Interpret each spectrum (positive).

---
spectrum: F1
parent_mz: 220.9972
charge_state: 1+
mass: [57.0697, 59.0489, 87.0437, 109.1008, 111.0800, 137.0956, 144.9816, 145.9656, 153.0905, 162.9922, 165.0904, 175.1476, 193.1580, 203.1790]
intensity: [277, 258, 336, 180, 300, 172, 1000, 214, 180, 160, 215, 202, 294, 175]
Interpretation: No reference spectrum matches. No confident formula. Mass differences fit C2H5NO2 to 145.9656. RT = 630 s

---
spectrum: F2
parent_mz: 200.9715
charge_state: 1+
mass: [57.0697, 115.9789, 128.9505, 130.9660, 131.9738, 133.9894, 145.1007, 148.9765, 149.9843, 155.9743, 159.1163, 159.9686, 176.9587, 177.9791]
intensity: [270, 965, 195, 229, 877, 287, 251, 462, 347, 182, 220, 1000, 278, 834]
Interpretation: Likely inorganic or metal-containing ion. (p = 0.80). RT = 630 s

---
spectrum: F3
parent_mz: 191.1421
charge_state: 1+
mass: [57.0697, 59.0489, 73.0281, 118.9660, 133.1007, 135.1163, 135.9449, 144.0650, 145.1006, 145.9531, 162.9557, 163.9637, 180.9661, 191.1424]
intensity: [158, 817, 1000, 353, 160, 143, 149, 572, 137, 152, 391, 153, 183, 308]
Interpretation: Tentative composition C13H19O+. Some main peaks are unassigned, so the spectrum may be mixed. RT = 631 s

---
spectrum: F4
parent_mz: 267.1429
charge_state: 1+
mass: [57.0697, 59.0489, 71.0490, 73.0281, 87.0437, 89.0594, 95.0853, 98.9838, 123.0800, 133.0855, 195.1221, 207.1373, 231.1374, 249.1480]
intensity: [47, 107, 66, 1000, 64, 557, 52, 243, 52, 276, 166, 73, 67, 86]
assignment: ["C4H9+", "C3H7O+", "C4H7O+", "C3H5O2+", "C4H7O2+", "C4H9O2+", "C7H11+", null, "C8H11O+", "C6H13O3+", "C8H19O5+", null, null, null]
Interpretation: Likely formula C11H22O7 ([M+H]+, ion C11H23O7+). (p = 0.80). RT = 631 s

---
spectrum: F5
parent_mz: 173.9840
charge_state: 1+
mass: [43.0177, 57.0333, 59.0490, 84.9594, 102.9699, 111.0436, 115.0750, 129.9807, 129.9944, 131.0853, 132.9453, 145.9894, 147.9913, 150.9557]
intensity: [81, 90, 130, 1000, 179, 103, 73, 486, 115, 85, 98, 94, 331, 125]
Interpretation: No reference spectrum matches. No confident formula. Mass differences fit CO2 to 129.9944. Fragments with one fitting formula: 43.0177 C2H3O+. RT = 631 s

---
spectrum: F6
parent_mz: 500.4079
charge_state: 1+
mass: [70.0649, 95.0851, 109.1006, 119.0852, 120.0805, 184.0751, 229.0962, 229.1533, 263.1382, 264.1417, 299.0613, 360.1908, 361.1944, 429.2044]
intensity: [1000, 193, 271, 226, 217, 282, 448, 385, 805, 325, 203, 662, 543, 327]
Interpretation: Tentative composition C32H54NO3+. Some main peaks are unassigned, so the spectrum may be mixed. RT = 632 s

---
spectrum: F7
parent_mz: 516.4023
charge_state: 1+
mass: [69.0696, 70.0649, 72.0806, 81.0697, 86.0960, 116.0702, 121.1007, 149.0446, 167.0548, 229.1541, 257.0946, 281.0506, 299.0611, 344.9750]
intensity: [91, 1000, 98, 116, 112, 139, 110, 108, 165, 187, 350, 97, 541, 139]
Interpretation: Tentative composition C32H54NO4+. RT = 633 s

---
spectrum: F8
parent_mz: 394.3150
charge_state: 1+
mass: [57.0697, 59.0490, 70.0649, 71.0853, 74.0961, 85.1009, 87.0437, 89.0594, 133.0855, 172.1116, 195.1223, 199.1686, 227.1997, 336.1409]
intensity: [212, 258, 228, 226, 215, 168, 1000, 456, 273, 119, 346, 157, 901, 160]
assignment: ["C4H9+", "C3H7O+", null, "C5H11+", null, "C6H13+", "C4H7O2+", "C4H9O2+", "C6H13O3+", "C12H14N+", "C8H19O5+", "C12H23O2+", null, null]
Interpretation: Tentative composition C20H44NO6+. (p = 0.84). RT = 633 s

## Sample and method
Source: Archangium primigenium
Acquired on: Orbitrap Fusion
Sample metadata: method: Orbitrap Fusion
Data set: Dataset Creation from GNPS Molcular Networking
Tags: Archangium
MassIVE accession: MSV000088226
